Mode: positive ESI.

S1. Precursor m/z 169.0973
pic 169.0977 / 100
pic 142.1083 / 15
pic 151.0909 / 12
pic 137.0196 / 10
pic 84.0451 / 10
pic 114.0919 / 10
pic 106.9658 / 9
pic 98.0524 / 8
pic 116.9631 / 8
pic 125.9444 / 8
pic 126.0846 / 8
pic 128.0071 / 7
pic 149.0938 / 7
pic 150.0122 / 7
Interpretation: Best ion formula, uncertain: C8H13N2O2+. Retention time: 0.7 min.

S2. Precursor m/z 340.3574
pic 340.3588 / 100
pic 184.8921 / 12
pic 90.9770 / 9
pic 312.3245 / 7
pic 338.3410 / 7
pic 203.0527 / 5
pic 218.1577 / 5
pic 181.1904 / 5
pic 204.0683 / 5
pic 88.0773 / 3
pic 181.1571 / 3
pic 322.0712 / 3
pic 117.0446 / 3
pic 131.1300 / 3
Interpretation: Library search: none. Formula: undetermined. Losses from the precursor: C2H4 to 312.3245. Low-mass fragments fit 131.1300 C5H15N4+, 117.0446 C7H5N2+. Retention time: 8.6 min.

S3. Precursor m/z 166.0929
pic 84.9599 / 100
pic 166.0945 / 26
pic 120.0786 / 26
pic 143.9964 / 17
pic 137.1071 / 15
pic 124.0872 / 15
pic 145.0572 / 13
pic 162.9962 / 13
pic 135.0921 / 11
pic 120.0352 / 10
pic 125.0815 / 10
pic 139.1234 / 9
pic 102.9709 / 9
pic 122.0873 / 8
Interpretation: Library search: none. Formula: undetermined. Retention time: 1.6 min.

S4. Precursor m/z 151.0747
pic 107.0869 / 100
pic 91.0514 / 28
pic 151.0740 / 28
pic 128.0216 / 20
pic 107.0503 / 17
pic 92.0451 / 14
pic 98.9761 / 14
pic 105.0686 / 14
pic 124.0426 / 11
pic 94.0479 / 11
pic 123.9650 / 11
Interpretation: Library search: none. Formula: undetermined. Losses from the precursor: CH2O2 to 105.0686. Low-mass fragments fit 107.0503 C7H7O+. Retention time: 3.1 min.

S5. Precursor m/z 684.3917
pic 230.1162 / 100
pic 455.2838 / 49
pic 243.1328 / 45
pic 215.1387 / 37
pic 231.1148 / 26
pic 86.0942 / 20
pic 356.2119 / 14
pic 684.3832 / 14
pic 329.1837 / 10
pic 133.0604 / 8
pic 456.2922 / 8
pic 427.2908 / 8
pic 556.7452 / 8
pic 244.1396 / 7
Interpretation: Ion C31H54N7O10+, likely [M+H]+ of C31H53N7O10; structure open. Retention time: 2.6 min.
Peaks: 133.0604 C4H9N2O3+; 215.1387 C10H19N2O3+; 244.1396 C9H18N5O3+

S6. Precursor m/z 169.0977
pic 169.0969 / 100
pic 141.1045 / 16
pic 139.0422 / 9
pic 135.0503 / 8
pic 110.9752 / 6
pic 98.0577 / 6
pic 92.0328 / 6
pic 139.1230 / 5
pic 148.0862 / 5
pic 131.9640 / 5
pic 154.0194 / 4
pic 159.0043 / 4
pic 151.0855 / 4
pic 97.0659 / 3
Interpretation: Best ion formula, uncertain: C8H13N2O2+. Retention time: 2.3 min.

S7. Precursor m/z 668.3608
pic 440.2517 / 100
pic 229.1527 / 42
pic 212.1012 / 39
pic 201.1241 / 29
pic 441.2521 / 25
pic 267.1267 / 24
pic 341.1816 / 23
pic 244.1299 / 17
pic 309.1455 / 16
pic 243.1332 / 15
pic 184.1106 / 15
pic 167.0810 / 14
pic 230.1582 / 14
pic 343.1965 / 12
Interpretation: Ion C30H50N7O10+, likely [M+H]+ of C30H49N7O10; structure open. A better scan would help confirm this. Retention time: 2.6 min.
Peaks: 167.0810 C8H11N2O2+; 201.1241 C9H17N2O3+; 243.1332 C11H19N2O4+; 267.1267 C17H17NO2+•

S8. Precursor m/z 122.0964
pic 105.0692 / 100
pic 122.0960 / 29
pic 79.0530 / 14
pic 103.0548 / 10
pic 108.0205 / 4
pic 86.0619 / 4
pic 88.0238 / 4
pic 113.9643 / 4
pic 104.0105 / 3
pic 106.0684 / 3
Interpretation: Best ion formula, uncertain: C8H12N+. A better scan would help confirm this. Retention time: 0.8 min.
Peaks: 105.0692 C8H9+ (NH3 lost); 122.0960 precursor

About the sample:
MS platform: maXis 4G
Study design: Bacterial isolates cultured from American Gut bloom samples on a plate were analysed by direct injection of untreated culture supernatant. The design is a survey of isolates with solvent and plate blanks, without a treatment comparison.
Run type: blank
Method: direct injection, maXis 4G
Dataset: AMG Bloom Attack untreated supernatant
